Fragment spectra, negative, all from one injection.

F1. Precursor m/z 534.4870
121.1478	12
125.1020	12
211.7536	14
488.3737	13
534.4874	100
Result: Ion formula probably C34H64NO3-. A better scan would help confirm this. The spectrum may be mixed. Retention time: 228 s. CE 35.

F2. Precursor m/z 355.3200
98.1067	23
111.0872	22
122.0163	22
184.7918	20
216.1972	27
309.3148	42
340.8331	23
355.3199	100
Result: Ion formula probably C22H43O3-. A better scan would help confirm this. Retention time: 240 s. CE 35.

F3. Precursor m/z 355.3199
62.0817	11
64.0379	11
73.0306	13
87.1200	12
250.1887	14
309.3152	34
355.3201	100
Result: Ion formula probably C22H43O3-. Retention time: 227 s. CE 35.

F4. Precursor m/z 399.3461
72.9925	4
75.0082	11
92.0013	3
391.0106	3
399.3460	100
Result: The ion is C24H47O4-. A better scan would help confirm this. Retention time: 234 s. CE 35.
Peaks:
- 399.3460 = precursor
- 75.0082 = C2H3O3-
- 72.9925 = C2HO3-

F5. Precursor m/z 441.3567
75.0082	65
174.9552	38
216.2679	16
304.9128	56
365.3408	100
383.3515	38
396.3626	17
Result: Ion formula probably C26H49O5-. Retention time: 239 s. CE 35.
Peaks:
- 383.3515 = C24H47O3- (C2H2O2 lost)
- 365.3408 = C24H45O2- (C2H4O3 lost)
- 75.0082 = C2H3O3-

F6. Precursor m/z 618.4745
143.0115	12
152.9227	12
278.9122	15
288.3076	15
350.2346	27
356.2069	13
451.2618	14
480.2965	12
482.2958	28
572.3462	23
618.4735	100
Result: Ion formula probably C34H68NO6S-. A better scan would help confirm this. Retention time: 238 s. CE 35.

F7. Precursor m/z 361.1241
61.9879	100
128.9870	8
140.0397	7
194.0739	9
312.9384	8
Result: Tentative formulas, best first: C18H21N2O4S- (score 0.10, explains 86%). Retention time: 230 s. CE 35.

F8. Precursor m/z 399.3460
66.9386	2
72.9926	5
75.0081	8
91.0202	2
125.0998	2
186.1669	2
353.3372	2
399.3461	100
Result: The ion is C24H47O4-. Likely class: Fatty Acyls. A better scan would help confirm this. Retention time: 231 s. CE 35.
Peaks:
- 399.3461 = precursor
- 75.0081 = C2H3O3-
- 72.9926 = C2HO3-

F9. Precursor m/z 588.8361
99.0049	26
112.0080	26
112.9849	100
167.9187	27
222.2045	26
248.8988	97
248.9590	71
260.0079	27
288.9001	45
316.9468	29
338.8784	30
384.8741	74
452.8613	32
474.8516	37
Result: Reads as inorganic or metal-containing ion. The spectrum may be mixed. Retention time: 240 s. CE 35.

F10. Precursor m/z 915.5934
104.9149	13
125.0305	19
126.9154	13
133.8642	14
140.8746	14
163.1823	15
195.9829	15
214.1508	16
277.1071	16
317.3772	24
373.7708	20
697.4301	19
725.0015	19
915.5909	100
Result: Ion formula probably C56H83O10-. Another ion of the same compound would help confirm this. Much of the strong signal is not assigned to this ion. Retention time: 225 s. CE 35.

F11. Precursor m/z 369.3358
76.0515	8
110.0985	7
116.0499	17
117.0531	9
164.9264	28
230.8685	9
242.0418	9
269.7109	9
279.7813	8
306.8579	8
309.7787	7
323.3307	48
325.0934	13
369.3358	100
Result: The ion is C23H45O3-. A better scan would help confirm this. The spectrum may be mixed. Retention time: 234 s. CE 35.

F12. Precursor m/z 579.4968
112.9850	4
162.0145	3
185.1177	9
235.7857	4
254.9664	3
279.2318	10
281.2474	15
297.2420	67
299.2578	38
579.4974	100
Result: Ion formula probably C36H67O5-. Retention time: 237 s. CE 35.
Peaks:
- 579.4974 = precursor
- 299.2578 = C18H35O3-
- 297.2420 = C18H33O3-
- 281.2474 = C18H33O2-
- 279.2318 = C18H31O2-
- 185.1177 = C10H17O3-

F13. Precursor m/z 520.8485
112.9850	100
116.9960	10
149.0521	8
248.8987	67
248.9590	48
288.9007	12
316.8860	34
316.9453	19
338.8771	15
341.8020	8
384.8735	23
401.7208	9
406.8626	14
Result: Reads as inorganic or metal-containing ion. The spectrum may be mixed. Retention time: 228 s. CE 35.

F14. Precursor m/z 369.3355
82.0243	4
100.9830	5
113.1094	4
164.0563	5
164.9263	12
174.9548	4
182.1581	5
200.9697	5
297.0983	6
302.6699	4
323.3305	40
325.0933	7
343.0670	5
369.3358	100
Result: Ion formula probably C23H45O3-. The spectrum may be mixed. Retention time: 227 s. CE 35.

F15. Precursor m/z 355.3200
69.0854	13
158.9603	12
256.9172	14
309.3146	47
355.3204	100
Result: Ion formula probably C22H43O3-. Retention time: 230 s. CE 35.
Peaks:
- 355.3204 = precursor
- 309.3146 = C21H41O- (CH2O2 lost)

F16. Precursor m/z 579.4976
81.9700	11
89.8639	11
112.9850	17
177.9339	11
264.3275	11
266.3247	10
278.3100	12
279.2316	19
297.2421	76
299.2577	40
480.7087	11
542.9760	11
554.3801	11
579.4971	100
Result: Ion formula probably C36H67O5-. Retention time: 234 s. CE 35.

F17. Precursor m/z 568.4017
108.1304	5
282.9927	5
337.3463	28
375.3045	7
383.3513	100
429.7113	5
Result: Tentative formulas, best first: C28H59NO8P- (score 0.19, explains 81%). Retention time: 230 s. CE 35.

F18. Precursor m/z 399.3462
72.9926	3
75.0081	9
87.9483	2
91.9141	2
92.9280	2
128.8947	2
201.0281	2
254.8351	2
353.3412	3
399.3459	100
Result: Ion formula probably C24H47O4-. Retention time: 228 s. CE 35.
Peaks:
- 399.3459 = precursor
- 353.3412 = C23H45O2- (CH2O2 lost)
- 75.0081 = C2H3O3-
- 72.9926 = C2HO3-

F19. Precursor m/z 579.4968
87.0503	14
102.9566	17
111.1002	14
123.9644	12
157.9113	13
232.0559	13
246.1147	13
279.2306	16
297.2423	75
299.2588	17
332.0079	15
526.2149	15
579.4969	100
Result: Ion formula probably C36H67O5-. Retention time: 231 s. CE 35.

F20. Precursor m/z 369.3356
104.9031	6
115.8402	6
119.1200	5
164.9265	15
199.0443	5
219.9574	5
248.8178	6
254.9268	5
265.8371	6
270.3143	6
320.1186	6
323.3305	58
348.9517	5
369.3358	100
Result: The ion is C23H45O3-. A better scan would help confirm this. The spectrum may be mixed. Retention time: 230 s. CE 35.
Peaks:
- 369.3358 = precursor
- 323.3305 = C22H43O- (CH2O2 lost)

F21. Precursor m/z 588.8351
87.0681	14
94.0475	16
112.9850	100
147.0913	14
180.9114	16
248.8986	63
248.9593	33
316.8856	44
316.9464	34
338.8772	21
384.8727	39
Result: Reads as inorganic or metal-containing ion. The spectrum may be mixed. Retention time: 227 s. CE 35.

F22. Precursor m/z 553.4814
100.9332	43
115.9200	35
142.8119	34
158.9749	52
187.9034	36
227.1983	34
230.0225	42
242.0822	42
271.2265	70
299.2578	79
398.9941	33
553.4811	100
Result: Ion formula probably C34H65O5-. Much of the strong signal is not assigned to this ion. Retention time: 229 s. CE 35.

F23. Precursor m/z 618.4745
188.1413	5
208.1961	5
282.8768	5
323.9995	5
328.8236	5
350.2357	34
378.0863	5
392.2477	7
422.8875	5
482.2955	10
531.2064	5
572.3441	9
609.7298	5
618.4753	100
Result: Ion formula probably C34H68NO6S-. A better scan would help confirm this. Retention time: 235 s. CE 35.

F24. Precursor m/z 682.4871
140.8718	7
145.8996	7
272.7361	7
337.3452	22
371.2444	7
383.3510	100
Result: Tentative formulas, best first: C38H68NO9- (score 0.48, explains 69%). Retention time: 235 s. CE 35.

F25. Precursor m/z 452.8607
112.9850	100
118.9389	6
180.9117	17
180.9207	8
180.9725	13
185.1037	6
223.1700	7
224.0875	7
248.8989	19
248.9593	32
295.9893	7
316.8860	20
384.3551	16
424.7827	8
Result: Reads as inorganic or metal-containing ion. The spectrum may be mixed. Retention time: 229 s. CE 35.

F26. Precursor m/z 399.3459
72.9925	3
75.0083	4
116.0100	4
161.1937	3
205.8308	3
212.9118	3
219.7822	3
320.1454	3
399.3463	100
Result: The ion is C24H47O4-. A better scan would help confirm this. Retention time: 237 s. CE 35.

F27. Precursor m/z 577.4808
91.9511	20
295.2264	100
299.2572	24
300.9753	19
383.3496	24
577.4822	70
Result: C36H65O5-; most likely C36H66O5 as [M-H]-. No structure assigned. A better scan would help confirm this. Retention time: 240 s. CE 35.
Peaks:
- 577.4822 = precursor
- 383.3496 = C24H47O3-
- 299.2572 = C18H35O3-
- 295.2264 = C18H31O3-

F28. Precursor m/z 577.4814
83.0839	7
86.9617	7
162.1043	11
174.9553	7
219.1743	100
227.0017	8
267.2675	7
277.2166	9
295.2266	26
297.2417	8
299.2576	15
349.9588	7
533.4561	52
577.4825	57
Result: C36H65O5-; most likely C36H66O5 as [M-H]-. No structure assigned. Likely class: Fatty Acyls. A better scan would help confirm this. The spectrum may be mixed. Retention time: 225 s. CE 35.
Peaks:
- 577.4825 = precursor
- 533.4561 = C34H61O4- (C2H4O lost)
- 299.2576 = C18H35O3-
- 297.2417 = C18H33O3-
- 295.2266 = C18H31O3-
- 277.2166 = C18H29O2-
- 267.2675 = C18H35O-
- 219.1743 = C15H23O-

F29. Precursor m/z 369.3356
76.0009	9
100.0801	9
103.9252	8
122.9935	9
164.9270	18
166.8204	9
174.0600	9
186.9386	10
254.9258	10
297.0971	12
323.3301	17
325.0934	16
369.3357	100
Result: Ion formula probably C23H45O3-. A better scan would help confirm this. The spectrum may be mixed. Retention time: 238 s. CE 35.

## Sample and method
Sample origin: Homo sapiens
MS platform: Obitrap ID-X Tribrid
Material: tibial bone
Clinical group: deceased body donor
Method: HILIC, negative ESI, metabolomics
Time: 790 days post-mortem
Decomposition stage: Skeletonised
Study: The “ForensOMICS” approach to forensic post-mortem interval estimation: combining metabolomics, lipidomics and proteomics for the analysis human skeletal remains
